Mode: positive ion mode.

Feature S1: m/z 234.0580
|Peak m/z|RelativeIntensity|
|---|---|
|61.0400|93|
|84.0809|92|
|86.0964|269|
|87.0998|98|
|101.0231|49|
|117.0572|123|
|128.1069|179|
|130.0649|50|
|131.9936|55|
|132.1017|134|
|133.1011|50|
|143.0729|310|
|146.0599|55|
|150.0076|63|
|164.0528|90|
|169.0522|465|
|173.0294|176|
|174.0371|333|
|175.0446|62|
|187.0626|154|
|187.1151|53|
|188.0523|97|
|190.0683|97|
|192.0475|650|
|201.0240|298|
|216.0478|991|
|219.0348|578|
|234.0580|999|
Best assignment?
Neutral losses: H2O to 216.0478, C2H2O to 192.0475, C2H4O2 to 174.0371. Main product ions: 216.0478 C12H10NOS+, 192.0475 C10H10NOS+, 174.0371 C10H8NS+. Likely formula C12H11NO2S ([M+H]+, ion C12H12NO2S+). (p = 0.90). Eluted at 2.2 min.

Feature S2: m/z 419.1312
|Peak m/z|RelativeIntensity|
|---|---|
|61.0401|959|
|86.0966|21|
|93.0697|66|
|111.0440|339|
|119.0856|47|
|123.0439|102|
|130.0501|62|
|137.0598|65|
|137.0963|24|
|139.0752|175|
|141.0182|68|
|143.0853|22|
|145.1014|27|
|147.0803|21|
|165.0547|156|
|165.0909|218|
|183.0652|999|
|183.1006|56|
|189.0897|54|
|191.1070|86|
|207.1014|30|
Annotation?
Small ions: 141.0182 C6H5O4+, 130.0501 C5H8NO3+, 123.0439 C7H7O2+, 111.0440 C6H7O2+, 93.0697 C7H9+. Eluted at 1.8 min.

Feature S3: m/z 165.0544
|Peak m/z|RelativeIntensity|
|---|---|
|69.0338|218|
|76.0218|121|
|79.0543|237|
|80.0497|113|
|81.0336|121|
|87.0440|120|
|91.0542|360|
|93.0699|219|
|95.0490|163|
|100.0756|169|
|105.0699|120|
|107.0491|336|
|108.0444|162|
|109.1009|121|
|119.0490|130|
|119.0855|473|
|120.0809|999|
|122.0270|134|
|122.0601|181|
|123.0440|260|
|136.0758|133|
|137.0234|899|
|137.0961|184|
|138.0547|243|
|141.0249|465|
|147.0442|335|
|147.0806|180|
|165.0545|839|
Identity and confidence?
Neutral losses: H2O to 147.0442, C2H4 to 137.0234, C2H2O to 123.0440, C2H2O3 to 91.0542. Small ions: 123.0440 C7H7O2+, 107.0491 C7H7O+, 93.0699 C7H9+, 91.0542 C7H7+, 79.0543 C6H7+. Often a marker: 91.0542 (benzyl or tropylium); isomers are possible. Eluted at 1.7 min.

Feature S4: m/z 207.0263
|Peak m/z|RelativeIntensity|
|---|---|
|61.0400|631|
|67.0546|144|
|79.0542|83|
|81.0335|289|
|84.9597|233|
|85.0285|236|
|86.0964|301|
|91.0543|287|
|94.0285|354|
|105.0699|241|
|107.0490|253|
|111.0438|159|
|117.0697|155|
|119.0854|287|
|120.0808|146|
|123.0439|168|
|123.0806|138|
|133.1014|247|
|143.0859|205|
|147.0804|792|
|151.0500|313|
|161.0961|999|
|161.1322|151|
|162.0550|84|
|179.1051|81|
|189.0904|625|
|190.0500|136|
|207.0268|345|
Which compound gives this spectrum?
Small ions: 123.0439 C7H7O2+, 111.0438 C6H7O2+, 107.0490 C7H7O+, 85.0285 C4H5O2+, 81.0335 C5H5O+. Eluted at 2.2 min.

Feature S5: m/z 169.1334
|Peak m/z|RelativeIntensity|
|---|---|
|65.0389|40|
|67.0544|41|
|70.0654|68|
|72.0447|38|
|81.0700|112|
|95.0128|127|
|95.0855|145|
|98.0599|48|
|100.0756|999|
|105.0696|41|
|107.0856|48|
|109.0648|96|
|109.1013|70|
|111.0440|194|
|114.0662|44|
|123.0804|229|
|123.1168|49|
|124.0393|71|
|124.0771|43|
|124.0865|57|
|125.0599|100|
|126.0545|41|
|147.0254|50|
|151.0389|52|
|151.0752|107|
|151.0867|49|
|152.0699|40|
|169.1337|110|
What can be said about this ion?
Fragment formulas: 123.0804 C8H11O+, 109.1013 C8H13+, 109.0648 C7H9O+, 100.0756 C5H10NO+, 95.0855 C7H11+, 81.0700 C6H9+. Likely formula C9H16N2O ([M+H]+, ion C9H17N2O+). (p = 0.86). Eluted at 2.2 min.

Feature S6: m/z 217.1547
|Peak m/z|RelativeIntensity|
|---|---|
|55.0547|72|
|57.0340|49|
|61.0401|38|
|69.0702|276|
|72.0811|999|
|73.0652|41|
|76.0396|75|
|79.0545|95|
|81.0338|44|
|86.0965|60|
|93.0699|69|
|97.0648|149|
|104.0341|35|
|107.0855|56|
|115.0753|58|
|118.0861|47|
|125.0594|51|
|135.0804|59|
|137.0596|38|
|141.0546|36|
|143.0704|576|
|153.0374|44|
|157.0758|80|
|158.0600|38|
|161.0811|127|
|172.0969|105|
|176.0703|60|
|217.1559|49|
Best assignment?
Neutral losses: C2H7N to 172.0969. Fragment formulas: 172.0969 C8H14NO3+, 143.0704 C7H11O3+, 97.0648 C6H9O+, 79.0545 C6H7+, 72.0811 C4H10N+, 69.0702 C5H9+. Best ion formula, uncertain: C10H21N2O3+. Likely class: Carboxylic acids and derivatives. (p = 0.63). Eluted at 2.0 min.
Candidates for C10H20N2O3 [M+H]+, with the chance of each: Valylvaline, CC(C)C(N)C(=O)NC(C(=O)O)C(C)C 14% | something else 86%

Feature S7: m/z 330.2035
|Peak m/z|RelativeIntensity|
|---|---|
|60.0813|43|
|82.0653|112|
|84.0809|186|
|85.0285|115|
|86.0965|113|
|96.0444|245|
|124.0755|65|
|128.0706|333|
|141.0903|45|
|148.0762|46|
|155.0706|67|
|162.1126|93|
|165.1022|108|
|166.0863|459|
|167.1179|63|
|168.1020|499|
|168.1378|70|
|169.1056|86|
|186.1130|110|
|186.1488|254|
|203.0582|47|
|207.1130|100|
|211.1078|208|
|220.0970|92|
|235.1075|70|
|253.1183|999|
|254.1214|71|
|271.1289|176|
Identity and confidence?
Assigned ions: 253.1183 C12H17N2O4+, 186.1488 C10H20NO2+, 168.1020 C9H14NO2+, 166.0863 C9H12NO2+, 128.0706 C6H10NO2+, 96.0444 C5H6NO+. Likely formula C15H27N3O5 ([M+H]+, ion C15H28N3O5+). (p = 0.76). Eluted at 2.0 min.

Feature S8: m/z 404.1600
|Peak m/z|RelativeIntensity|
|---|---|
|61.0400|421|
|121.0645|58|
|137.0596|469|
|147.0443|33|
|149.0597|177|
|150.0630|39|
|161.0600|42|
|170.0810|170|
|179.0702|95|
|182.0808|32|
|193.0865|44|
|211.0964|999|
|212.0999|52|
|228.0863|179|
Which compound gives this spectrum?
Tentative formulas, best first: C23H22N3O4+ (score 0.71, explains 89%). If right, neutral C23H21N3O4, [M+H]+. Under C23H22N3O4+: main product ions: 211.0964 C11H15O4+, 149.0597 C9H9O2+, 137.0596 C8H9O2+. Eluted at 1.8 min.

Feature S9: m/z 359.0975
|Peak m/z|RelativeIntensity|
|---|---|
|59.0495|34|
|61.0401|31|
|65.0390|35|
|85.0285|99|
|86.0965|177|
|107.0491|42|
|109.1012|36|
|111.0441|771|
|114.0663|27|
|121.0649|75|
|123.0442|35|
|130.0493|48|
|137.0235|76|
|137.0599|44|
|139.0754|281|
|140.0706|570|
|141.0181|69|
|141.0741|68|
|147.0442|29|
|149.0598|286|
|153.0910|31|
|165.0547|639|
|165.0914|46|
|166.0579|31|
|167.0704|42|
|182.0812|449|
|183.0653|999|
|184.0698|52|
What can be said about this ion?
Neutral losses: C6H8O6 to 183.0653. Small ions: 140.0706 C7H10NO2+, 121.0649 C8H9O+, 111.0441 C6H7O2+, 86.0965 C5H12N+, 85.0285 C4H5O2+. Often a marker: 86.0965 (leucine or isoleucine immonium); isomers are possible. Tentative formulas, best first: C16H15N4O6+ (score 0.32, explains 94%). Eluted at 1.8 min.

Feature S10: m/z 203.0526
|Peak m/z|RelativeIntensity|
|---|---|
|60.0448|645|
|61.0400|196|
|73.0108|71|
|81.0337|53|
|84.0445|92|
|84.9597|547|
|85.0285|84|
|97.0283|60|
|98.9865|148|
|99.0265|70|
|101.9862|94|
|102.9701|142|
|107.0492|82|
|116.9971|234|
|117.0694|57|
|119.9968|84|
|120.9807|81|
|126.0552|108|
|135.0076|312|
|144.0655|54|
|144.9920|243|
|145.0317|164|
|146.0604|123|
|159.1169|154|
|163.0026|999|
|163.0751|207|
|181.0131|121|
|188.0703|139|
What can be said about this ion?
Best ion formula, uncertain: C6H12NaO6+. Another ion of the same compound would help confirm this. Some main peaks are unassigned, so the spectrum may be mixed. Eluted at 1.7 min.

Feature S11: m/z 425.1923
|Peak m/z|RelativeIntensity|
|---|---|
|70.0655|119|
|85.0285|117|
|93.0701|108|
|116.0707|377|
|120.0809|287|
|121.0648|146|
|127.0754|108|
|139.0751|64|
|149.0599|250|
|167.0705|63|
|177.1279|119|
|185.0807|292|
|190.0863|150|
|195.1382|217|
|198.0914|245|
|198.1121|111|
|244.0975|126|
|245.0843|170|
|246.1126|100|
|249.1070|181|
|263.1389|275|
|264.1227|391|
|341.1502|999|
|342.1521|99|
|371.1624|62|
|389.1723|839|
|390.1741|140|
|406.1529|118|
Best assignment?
Neutral losses: 2 H2O to 389.1723, C6H10O5 to 263.1389. Small ions: 121.0648 C8H9O+, 120.0809 C8H10N+, 116.0707 C5H10NO2+, 85.0285 C4H5O2+, 70.0655 C4H8N+. Often a marker: 120.0809 (phenylalanine immonium); isomers are possible. Eluted at 2.0 min.

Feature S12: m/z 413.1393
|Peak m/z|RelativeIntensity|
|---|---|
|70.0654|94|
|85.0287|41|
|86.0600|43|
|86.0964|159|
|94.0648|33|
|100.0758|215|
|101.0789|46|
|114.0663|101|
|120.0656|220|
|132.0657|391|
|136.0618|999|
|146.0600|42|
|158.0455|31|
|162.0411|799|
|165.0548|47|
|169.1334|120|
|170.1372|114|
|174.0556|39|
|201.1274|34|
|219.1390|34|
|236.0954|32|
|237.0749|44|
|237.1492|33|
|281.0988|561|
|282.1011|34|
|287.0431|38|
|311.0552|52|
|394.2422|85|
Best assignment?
Main product ions: 162.0411 C6H4N5O+, 136.0618 C5H6N5+, 132.0657 C5H10NO3+, 120.0656 C4H10NO3+. Likely N6-Threonylcarbamoyladenosine, CC(O)C(NC(=O)Nc1ncnc2c1ncn2C1OC(CO)C(O)C1O)C(=O)O (C15H20N6O8, [M+H]+). Likely class: Purine nucleosides. (p = 0.71). Eluted at 2.1 min.
Candidates for C15H20N6O8 [M+H]+, with the chance of each: N6-Threonylcarbamoyladenosine, CC(O)C(NC(=O)Nc1ncnc2c1ncn2C1OC(CO)C(O)C1O)C(=O)O 71% | something else 29%

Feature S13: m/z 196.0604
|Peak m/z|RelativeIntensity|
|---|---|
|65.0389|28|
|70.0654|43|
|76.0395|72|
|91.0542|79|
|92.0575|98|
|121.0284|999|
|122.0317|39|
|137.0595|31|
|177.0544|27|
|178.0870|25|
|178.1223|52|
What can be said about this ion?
Neutral losses: C2H5NO2 to 121.0284. Main product ions: 121.0284 C7H5O2+, 91.0542 C7H7+, 76.0395 C2H6NO2+. Best ion formula, uncertain: C9H10NO4+. (p = 0.78). Eluted at 1.9 min.

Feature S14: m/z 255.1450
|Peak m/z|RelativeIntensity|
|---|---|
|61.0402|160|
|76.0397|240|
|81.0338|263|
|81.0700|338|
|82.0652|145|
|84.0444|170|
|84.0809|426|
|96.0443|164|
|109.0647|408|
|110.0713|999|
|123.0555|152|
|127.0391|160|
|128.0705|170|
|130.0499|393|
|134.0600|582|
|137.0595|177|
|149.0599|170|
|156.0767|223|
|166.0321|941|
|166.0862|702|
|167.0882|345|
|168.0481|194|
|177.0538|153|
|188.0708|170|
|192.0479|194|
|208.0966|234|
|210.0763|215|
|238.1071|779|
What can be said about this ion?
Small ions: 130.0499 C5H8NO3+, 110.0713 C5H8N3+, 109.0647 C7H9O+, 84.0809 C5H10N+, 81.0700 C6H9+. Often a marker: 110.0713 (histidine immonium), 84.0809 (lysine or pipecolate immonium); isomers are possible. Eluted at 1.9 min.

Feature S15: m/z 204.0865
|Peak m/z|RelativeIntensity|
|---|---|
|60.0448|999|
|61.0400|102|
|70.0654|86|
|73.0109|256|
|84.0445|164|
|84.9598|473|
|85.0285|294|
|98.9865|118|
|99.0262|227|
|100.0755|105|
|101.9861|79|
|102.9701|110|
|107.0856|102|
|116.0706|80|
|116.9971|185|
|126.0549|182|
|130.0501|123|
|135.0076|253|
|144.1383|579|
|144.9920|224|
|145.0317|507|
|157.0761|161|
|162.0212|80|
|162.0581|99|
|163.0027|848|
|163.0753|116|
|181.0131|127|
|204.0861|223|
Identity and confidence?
Peaks explained: 85.0285 C4H5O2+, 60.0448 C2H6NO+. Best ion formula, uncertain: C8H14NO5+. Some main peaks are unassigned, so the spectrum may be mixed. Eluted at 1.9 min.

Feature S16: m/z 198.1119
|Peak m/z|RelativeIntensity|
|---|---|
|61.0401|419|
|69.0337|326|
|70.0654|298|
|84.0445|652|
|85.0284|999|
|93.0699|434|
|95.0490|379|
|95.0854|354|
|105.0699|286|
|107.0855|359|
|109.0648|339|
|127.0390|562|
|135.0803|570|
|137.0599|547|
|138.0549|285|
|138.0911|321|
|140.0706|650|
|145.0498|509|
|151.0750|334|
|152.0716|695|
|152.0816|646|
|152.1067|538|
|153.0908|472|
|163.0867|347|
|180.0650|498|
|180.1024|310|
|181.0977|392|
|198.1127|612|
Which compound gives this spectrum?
Neutral losses: H2O to 180.1024, CH3NO to 153.0908, CH2O2 to 152.1067, C2H4O2 to 138.0911. Small ions: 152.0816 C7H10N3O+, 140.0706 C7H10NO2+, 135.0803 C9H11O+, 85.0284 C4H5O2+, 84.0445 C4H6NO+. Often a marker: 84.0445 (glutamate or glutamine fragment); isomers are possible. Eluted at 1.7 min.

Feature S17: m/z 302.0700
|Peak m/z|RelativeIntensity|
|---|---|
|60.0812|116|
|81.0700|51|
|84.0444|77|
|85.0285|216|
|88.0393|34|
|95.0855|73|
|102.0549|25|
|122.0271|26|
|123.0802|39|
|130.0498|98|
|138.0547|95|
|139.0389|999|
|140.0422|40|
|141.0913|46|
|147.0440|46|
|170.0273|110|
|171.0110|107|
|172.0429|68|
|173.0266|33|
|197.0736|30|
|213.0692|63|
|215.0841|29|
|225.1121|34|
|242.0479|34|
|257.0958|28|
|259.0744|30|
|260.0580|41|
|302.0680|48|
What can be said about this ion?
Neutral losses: C5H8O4 to 170.0273. Small ions: 139.0389 C7H7O3+, 138.0547 C7H8NO2+, 130.0498 C5H8NO3+, 85.0285 C4H5O2+, 60.0812 C3H10N+. Often a marker: 85.0285 (the acylcarnitine marker); isomers are possible. Tentative formulas, best first: C12H16NO6S+ (score 0.28, explains 89%). Eluted at 1.8 min.

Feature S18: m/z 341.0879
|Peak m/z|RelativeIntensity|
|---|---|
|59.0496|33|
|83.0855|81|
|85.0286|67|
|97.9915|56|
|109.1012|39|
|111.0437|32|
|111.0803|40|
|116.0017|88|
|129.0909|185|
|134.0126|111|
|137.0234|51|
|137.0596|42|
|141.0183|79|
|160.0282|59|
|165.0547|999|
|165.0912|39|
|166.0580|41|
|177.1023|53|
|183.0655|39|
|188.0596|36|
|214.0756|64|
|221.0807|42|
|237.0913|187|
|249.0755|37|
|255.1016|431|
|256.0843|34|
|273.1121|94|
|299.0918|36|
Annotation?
Best ion formula, uncertain: C15H17O9+. Another ion of the same compound would help confirm this. (p = 0.59). Eluted at 1.7 min.

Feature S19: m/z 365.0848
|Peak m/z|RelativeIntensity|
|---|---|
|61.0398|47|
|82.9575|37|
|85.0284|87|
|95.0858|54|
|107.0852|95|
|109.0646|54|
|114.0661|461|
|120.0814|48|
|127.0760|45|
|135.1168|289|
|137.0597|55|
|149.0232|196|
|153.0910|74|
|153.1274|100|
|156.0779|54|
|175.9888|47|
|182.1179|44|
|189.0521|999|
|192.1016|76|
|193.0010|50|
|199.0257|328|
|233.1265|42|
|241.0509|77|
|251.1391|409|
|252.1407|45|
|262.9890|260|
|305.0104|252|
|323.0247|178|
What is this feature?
Neutral losses: C6H8O6 to 189.0521. Best ion formula, uncertain: C15H18NaO9+. Another ion of the same compound would help confirm this. Eluted at 2.0 min.

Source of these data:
Organism: Homo sapiens
Mass spectrometer: Q Exactive
Preparation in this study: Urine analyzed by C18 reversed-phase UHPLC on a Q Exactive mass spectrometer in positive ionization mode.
Method: C18 RP-UHPLC positive mode, Q Exactive
Material: urine
Clinical group: type 1 diabetes
Title: SEED Grants - - Urine
